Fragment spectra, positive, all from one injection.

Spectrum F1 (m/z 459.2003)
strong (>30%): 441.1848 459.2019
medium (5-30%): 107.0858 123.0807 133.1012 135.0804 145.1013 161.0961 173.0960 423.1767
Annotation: Likely formula C25H30O8 ([M+H]+, ion C25H31O8+). Eluted at 6.8 min.
Peaks: 107.0858 C8H11+ | 123.0807 C8H11O+ | 161.0961 C11H13O+ | 173.0960 C12H13O+ | 459.2019 precursor

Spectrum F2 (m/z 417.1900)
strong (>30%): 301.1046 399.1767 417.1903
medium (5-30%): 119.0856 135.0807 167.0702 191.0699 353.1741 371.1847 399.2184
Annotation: The ion is C23H29O7+. Eluted at 6.8 min.
Peaks: 119.0856 C9H11+ | 167.0702 C9H11O3+ | 191.0699 C11H11O3+ | 417.1903 precursor

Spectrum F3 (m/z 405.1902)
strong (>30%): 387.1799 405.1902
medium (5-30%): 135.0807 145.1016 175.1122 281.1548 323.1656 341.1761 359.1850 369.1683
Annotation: Likely formula C22H28O7 ([M+H]+, ion C22H29O7+). Eluted at 6.8 min.
Peaks: 175.1122 C12H15O+ | 281.1548 C19H21O2+ | 323.1656 C21H23O3+ (loss of CH6O4) | 341.1761 C21H25O4+ (loss of CH2O2 + H2O) | 359.1850 C21H27O5+ (loss of CH2O2) | 387.1799 C22H27O6+ (loss of H2O) | 405.1902 precursor

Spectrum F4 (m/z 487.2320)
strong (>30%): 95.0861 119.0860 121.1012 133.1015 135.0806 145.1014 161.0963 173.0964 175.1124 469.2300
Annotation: The ion is C27H35O8+. Eluted at 6.9 min.
Peaks: 95.0861 C7H11+ | 119.0860 C9H11+ | 121.1012 C9H13+ | 161.0963 C11H13O+ | 173.0964 C12H13O+ | 175.1124 C12H15O+

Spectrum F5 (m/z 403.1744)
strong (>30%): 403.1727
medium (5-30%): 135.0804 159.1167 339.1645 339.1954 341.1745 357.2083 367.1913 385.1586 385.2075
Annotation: No formula scored well. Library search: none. Eluted at 6.9 min.

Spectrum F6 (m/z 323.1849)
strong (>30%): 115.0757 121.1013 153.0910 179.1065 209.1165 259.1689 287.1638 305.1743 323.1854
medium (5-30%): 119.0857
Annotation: Likely formula C18H26O5 ([M+H]+, ion C18H27O5+). Eluted at 6.9 min.
Peaks: 115.0757 C6H11O2+ | 119.0857 C9H11+ | 121.1013 C9H13+ | 153.0910 C9H13O2+ | 179.1065 C11H15O2+ | 259.1689 C17H23O2+ (loss of CH2O2 + H2O) | 323.1854 precursor
Possible structures for C18H26O5 [M+H]+ (probability): CC=CCC1C(=O)OC2OC3(C)CCC4C(C)CCC1C24OO3 0.41 | C=C1COC2OC3OC4(C)CCC5C(C)CCC(C12C)C35OO4 0.11 | C=CCC1(C)C(=O)OC2OC3(C)CCC4C(C)CCC1C24OO3 0.05 | other 0.43

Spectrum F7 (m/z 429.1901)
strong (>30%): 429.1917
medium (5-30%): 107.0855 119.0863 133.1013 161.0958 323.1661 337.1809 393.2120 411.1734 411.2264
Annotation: Likely formula C24H28O7 ([M+H]+, ion C24H29O7+). Eluted at 6.9 min.
Peaks: 107.0855 C8H11+ | 119.0863 C9H11+ | 161.0958 C11H13O+ | 337.1809 C22H25O3+ (loss of C2H4O4) | 429.1917 precursor

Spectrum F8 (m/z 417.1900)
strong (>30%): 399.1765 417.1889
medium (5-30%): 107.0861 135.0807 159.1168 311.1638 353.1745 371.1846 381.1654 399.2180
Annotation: Losses from the precursor: CH2O2 + H2O to 353.1745. Small ions: 159.1168 C12H15+, 107.0861 C8H11+. No formula scored well. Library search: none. Eluted at 6.9 min.

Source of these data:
Source given for the study: environmental samples
Instrument: Q Exactive
Preparation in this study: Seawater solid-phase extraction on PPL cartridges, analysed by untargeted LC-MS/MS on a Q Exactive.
Extract: PPL solid-phase extraction
Material: coastal sea water DOM
Study: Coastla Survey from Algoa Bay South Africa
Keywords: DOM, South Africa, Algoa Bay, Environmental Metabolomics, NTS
